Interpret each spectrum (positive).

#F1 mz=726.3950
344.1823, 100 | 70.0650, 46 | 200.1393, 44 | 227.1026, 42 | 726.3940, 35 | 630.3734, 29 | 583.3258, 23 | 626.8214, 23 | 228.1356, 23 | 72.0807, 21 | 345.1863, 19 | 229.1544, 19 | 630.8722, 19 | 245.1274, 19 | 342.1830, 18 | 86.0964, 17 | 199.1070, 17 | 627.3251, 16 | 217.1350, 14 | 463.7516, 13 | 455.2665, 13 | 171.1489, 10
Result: Small ions: 171.1489 C9H19N2O+, 86.0964 C5H12N+, 72.0807 C4H10N+, 70.0650 C4H8N+. Possible markers: 86.0964 (leucine or isoleucine immonium), 70.0650 (proline immonium). Observed at 7.9 min.

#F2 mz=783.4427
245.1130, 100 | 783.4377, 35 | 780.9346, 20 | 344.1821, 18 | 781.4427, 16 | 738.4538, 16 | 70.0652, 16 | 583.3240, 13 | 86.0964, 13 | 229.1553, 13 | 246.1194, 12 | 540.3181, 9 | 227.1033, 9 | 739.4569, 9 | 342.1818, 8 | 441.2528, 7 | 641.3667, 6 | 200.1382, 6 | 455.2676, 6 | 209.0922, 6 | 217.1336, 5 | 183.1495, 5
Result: Small ions: 86.0964 C5H12N+, 70.0652 C4H8N+. Possible markers: 70.0652 (proline immonium). Observed at 8.0 min.

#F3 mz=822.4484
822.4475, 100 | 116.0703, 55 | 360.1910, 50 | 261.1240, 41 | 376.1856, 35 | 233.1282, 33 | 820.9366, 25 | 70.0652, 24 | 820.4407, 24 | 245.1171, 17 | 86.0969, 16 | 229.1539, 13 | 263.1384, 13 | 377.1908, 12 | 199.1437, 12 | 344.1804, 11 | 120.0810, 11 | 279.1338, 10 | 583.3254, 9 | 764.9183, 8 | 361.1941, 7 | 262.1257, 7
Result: Small ions: 116.0703 C5H10NO2+, 86.0969 C5H12N+, 70.0652 C4H8N+. Possible markers: 86.0969 (leucine or isoleucine immonium), 70.0652 (proline immonium). Observed at 8.0 min.

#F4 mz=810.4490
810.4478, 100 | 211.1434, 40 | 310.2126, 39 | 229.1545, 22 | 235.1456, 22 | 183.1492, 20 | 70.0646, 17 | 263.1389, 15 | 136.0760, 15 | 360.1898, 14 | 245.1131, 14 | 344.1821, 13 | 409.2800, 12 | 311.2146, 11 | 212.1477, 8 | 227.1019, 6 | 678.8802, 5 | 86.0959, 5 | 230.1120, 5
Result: Small ions: 136.0760 C8H10NO+, 86.0959 C5H12N+, 70.0646 C4H8N+. Possible markers: 136.0760 (tyrosine immonium), 70.0646 (proline immonium). Observed at 8.1 min.

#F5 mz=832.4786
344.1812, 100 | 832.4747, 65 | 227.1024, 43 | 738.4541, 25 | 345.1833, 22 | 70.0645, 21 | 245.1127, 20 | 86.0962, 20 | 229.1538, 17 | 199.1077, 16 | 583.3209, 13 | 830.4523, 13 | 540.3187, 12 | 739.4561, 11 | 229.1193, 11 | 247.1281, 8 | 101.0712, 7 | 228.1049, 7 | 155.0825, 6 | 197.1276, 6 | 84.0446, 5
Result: Small ions: 101.0712 C4H9N2O+, 86.0962 C5H12N+, 84.0446 C4H6NO+, 70.0645 C4H8N+. Possible markers: 86.0962 (leucine or isoleucine immonium), 70.0645 (proline immonium). Observed at 8.3 min.

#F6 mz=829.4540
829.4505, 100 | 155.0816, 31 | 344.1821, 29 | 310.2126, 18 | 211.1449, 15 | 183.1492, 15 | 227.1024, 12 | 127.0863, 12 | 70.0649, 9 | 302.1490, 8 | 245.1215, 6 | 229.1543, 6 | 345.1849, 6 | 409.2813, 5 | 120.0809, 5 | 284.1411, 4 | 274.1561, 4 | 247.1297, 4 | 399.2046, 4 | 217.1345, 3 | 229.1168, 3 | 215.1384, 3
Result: Small ions: 155.0816 C7H11N2O2+, 127.0863 C6H11N2O+, 70.0649 C4H8N+. Possible markers: 70.0649 (proline immonium). Observed at 8.4 min.

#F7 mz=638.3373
621.3101, 100 "C33H51O7P2+" | 223.0523, 51 "C11H12O3P+" | 279.1145, 36 "C15H20O3P+" | 622.3131, 35 | 453.1229, 22 "C21H27O7P2+" | 509.1852, 21 "C25H35O7P2+" | 215.1414, 13 | 271.2050, 13 "C19H27O+" | 280.1201, 8 | 241.0612, 7 "C11H14O4P+" | 297.1256, 7 | 224.0562, 5
Result: Tentative composition C33H54NO7P2+. Confidence 0.67. Observed at 18.2 min.
Ranked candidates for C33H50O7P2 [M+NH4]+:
- CC(C)(C)c1ccc(OP2OCC3(CO2)COP(=O)(Oc2ccc(C(C)(C)C)cc2C(C)(C)C)OC3)c(C(C)(C)C)c1, p=45%
- other, p=55%

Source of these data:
Acquired on: impact
Preparation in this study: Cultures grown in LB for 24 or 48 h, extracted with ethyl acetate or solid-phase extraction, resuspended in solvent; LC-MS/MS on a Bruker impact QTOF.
This injection: time: 48 h; medium: LB; run type: medium control; extract: solid-phase extraction
Title: Burkholderia trimethoprim LB
Tags: Burkholderia, Trimethoprim
Accession: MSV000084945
